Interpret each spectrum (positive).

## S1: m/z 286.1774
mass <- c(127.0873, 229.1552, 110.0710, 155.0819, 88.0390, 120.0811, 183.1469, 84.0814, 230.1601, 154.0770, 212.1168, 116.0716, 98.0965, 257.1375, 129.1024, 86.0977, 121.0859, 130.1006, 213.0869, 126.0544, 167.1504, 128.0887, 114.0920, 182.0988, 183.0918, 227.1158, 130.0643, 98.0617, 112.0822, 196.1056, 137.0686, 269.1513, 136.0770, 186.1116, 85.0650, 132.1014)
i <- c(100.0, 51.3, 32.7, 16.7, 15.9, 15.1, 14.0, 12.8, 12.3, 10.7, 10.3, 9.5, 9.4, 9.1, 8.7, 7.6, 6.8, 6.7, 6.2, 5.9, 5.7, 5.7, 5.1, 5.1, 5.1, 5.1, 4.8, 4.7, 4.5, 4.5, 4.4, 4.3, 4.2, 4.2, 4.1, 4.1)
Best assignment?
Ion C13H24N3O4+, likely [M+H]+ of C13H23N3O4; structure open. A better scan would help confirm this. It comes off at 1.9 min.
Peaks:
- 84.0814 = C5H10N+
- 85.0650 = C5H9O+
- 86.0977 = C5H12N+
- 88.0390 = C3H6NO2+
- 98.0617 = C5H8NO+
- 98.0965 = C6H12N+
- 110.0710 = C5H8N3+
- 114.0920 = C6H12NO+
- 116.0716 = C5H10NO2+
- 120.0811 = C8H10N+
- 126.0544 = C6H8NO2+
- 127.0873 = C6H11N2O+
- 129.1024 = C6H13N2O+
- 130.0643 = C9H8N+
- 132.1014 = C6H14NO2+
- 136.0770 = C8H10NO+
- 155.0819 = C7H11N2O2+
- 183.0918 = C12H11N2+
- 186.1116 = C9H16NO3+
- 213.0869 = C9H13N2O4+ loss of C4H11N
- 229.1552 = C11H21N2O3+ loss of C2H3NO
- 269.1513 = C13H21N2O4+ loss of NH3
Possible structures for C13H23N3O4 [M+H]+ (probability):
- Gly-Pro-Ile, CCC(C)C(NC(=O)C1CCCN1C(=O)CN)C(=O)O (8%)
- Gly-Pro-Leu, CC(C)CC(NC(=O)C1CCCN1C(=O)CN)C(=O)O (4%)
- other (88%)

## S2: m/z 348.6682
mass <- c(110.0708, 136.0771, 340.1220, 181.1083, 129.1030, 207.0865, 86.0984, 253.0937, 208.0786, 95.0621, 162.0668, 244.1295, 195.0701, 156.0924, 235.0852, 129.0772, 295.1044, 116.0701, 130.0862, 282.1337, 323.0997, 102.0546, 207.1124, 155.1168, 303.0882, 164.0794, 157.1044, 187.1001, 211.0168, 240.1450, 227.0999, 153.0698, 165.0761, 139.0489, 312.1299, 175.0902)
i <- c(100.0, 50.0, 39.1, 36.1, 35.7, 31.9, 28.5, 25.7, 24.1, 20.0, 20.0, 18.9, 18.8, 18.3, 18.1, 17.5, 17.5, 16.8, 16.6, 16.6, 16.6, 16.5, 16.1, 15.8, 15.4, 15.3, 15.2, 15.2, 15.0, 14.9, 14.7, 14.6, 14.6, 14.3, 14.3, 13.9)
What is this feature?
Small ions: 116.0701 C5H10NO2+, 102.0546 C4H8NO2+, 95.0621 C5H7N2+, 86.0984 C5H12N+. It comes off at 2.1 min.

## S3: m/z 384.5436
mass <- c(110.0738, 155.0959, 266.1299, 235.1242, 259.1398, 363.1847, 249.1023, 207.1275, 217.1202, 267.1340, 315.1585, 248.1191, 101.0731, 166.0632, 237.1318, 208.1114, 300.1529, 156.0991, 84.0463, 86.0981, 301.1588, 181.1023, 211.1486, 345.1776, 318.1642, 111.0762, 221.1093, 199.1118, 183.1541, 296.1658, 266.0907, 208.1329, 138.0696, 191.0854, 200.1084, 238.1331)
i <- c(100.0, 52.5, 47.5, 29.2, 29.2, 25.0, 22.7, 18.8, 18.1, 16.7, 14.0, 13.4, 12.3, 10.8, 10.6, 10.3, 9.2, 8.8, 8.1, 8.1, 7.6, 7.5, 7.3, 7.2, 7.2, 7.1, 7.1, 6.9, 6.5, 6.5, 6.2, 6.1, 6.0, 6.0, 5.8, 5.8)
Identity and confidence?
Small ions: 86.0981 C5H12N+, 84.0463 C4H6NO+. It comes off at 3.4 min.

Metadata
Source given for the study: environmental samples
MS platform: maXis
Preparation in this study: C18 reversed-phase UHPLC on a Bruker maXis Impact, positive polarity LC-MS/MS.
Sample: material: bacterial isolate; setting: cave
Project: Cave Bacteria Metabolic Profiling
